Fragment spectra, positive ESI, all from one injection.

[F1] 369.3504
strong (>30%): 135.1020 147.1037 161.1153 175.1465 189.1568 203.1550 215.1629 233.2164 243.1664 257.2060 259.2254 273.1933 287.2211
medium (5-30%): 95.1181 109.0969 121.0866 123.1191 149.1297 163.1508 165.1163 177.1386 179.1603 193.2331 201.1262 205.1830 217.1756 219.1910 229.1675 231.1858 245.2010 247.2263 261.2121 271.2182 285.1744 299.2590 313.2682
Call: Ion formula probably C27H45+. A better scan would help confirm this. Much of the strong signal is not assigned to this ion. Elutes at 1678 s.

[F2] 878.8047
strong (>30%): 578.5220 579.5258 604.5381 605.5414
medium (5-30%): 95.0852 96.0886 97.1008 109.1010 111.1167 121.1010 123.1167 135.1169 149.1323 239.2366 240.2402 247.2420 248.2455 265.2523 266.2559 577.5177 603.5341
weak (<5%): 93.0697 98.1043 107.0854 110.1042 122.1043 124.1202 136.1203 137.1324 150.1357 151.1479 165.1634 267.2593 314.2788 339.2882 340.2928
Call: Ion formula C55H106NO6+; adduct and structure open. The selected precursor is its M+2 isotope peak. Elutes at 1679 s.

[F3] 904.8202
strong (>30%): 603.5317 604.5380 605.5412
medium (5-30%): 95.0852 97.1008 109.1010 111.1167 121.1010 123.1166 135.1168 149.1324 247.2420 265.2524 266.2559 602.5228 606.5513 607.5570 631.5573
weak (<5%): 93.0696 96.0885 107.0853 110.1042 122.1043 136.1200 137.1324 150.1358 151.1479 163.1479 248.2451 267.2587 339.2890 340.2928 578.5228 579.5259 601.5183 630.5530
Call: Ion formula probably C57H108NO6+. The selected precursor is its M+2 isotope peak. Elutes at 1681 s.

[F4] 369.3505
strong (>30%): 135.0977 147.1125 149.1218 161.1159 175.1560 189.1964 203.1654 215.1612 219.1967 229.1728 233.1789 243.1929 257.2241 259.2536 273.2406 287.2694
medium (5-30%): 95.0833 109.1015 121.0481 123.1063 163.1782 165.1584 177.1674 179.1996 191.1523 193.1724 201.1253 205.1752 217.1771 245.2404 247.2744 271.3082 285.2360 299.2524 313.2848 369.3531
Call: Ion formula probably C27H45+. A better scan would help confirm this. Much of the strong signal is not assigned to this ion. Elutes at 1687 s.

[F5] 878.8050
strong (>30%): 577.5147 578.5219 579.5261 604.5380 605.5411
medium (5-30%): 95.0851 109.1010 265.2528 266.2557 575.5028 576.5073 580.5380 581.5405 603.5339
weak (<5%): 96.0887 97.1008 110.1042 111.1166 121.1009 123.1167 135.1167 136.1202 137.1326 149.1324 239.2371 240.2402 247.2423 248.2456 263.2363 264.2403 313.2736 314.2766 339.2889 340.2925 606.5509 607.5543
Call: Ion formula C55H106NO6+; adduct and structure open. The selected precursor is its M+2 isotope peak. Elutes at 1687 s.

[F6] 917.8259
strong (>30%): 603.5108 [C37H67N2O4+] 604.5239 617.5587 618.5452 [C39H72NO4+] 900.7915
medium (5-30%): 589.5260 590.5810 591.7128 592.5229 601.5022 602.5417 619.5543 620.5625 [C39H74NO4+] 629.5440 [C36H73N2O6+] 630.5928 [C42H78O3+•] 632.6531 898.9949 899.8704
weak (<5%): 575.5317 576.4758 577.5382 594.5812 595.5077 596.6155 616.5848 631.6271 633.6724 634.6096 635.6034 643.5102 644.5354 645.6180 646.6493 857.7723 881.8946 882.8091
Call: Ion formula probably C57H109N2O6+. A better scan would help confirm this. Elutes at 1691 s.

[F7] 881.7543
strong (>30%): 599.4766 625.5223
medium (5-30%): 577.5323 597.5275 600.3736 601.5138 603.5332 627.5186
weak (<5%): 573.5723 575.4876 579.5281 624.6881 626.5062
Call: Ion formula C55H102NaO6+; adduct and structure open. A better scan would help confirm this. Elutes at 1694 s.

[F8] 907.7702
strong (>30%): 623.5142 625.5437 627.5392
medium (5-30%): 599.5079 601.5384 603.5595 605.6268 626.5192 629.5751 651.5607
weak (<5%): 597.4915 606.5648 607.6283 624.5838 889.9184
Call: Ion formula C57H104NaO6+; adduct and structure open. A better scan would help confirm this. Elutes at 1695 s.

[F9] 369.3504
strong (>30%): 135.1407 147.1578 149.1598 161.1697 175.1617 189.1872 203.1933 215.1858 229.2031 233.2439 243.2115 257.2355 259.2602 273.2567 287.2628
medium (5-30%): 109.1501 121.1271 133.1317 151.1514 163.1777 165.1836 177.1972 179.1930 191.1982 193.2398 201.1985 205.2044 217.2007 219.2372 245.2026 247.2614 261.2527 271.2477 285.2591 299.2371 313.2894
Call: Ion formula probably C27H45+. Much of the strong signal is not assigned to this ion. Elutes at 1696 s.

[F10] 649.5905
strong (>30%): 649.5923 [C45H77O2+ precursor]
medium (5-30%): 95.0853 [C7H11+] 109.1011 [C8H13+] 123.1169 [C9H15+] 135.1170 [C10H15+] 149.1326 [C11H17+] 301.2890 [C22H37+] 319.2633 [C21H35O2+] 321.2791 [C21H37O2+] 327.3049 [C24H39+] 333.2790 [C22H37O2+] 341.3203 [C25H41+] 347.2949 [C23H39O2+] 361.3106 [C24H41O2+] 373.3105 [C25H41O2+] 387.3262 [C26H43O2+] 441.3733 [C30H49O2+]
weak (<5%): 107.0854 [C8H11+] 121.1012 [C9H13+] 137.1327 [C10H17+] 147.1170 [C11H15+] 161.1326 [C12H17+] 163.1483 [C12H19+] 175.1482 [C13H19+] 189.1640 [C14H21+] 203.1797 [C15H23+] 287.2737 [C21H35+] 307.2635 [C20H35O2+] 313.2894 [C23H37+] 315.3049 [C23H39+] 329.3209 [C24H41+] 335.2948 [C22H39O2+] 375.3265 [C25H43O2+] 401.3417 [C27H45O2+] 415.3575 [C28H47O2+] 427.3571 [C29H47O2+]
Call: Ion formula probably C45H77O2+. Elutes at 1703 s.

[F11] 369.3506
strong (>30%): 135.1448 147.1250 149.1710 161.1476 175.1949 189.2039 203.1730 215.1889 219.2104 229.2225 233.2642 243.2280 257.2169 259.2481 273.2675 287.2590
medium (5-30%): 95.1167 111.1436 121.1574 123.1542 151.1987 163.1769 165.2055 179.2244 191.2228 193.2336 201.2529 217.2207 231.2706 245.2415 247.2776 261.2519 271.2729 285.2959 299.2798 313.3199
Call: Ion formula probably C27H45+. A better scan would help confirm this. Much of the strong signal is not assigned to this ion. Elutes at 1705 s.

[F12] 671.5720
strong (>30%): 303.2293 [C18H32NaO2+] 671.5742 [C45H76NaO2+ precursor]
medium (5-30%): 147.1169 [C11H15+] 161.1325 [C12H17+] 304.2329 369.3518 [C27H45+]
weak (<5%): 95.0853 109.1011 121.1011 123.1168 135.1169 149.1325 175.1481 189.1640 203.1795 215.1797 243.2107 257.2264 259.2422 287.2732 370.3549
Call: A weak lead: CE 18:2, C45H76O2, [M+Na]+. Elutes at 1705 s.

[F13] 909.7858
strong (>30%): 625.6324 627.5364 [C41H71O4+]
medium (5-30%): 599.5311 603.5585 605.5788 626.8288 628.4526 653.5396
weak (<5%): 604.7505 606.5889 607.5737 608.5820 609.6023 631.5866 654.5154
Call: Likely formula C57H106O6 ([M+Na]+, ion C57H106NaO6+). Likely class: Glycerolipids. A better scan would help confirm this. Elutes at 1711 s.

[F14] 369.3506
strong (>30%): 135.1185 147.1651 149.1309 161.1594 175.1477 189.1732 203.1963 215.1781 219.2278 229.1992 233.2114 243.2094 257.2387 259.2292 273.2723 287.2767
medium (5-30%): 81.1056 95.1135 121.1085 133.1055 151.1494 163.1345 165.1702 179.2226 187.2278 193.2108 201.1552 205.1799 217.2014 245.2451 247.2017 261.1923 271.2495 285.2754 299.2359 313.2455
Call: Ion formula probably C27H45+. Much of the strong signal is not assigned to this ion. Elutes at 1715 s.

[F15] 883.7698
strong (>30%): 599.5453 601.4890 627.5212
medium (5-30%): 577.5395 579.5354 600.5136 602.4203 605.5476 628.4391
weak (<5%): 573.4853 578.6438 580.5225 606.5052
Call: Ion formula C55H104NaO6+; adduct and structure open. A better scan would help confirm this. Elutes at 1716 s.

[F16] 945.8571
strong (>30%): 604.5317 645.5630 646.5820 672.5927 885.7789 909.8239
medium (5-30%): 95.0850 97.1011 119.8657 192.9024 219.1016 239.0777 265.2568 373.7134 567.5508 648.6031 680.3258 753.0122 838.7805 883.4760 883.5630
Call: Ion formula probably C59H113N2O6+. This ion alone may not settle the call. Elutes at 1718 s.

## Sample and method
Sample origin: Homo sapiens
Sample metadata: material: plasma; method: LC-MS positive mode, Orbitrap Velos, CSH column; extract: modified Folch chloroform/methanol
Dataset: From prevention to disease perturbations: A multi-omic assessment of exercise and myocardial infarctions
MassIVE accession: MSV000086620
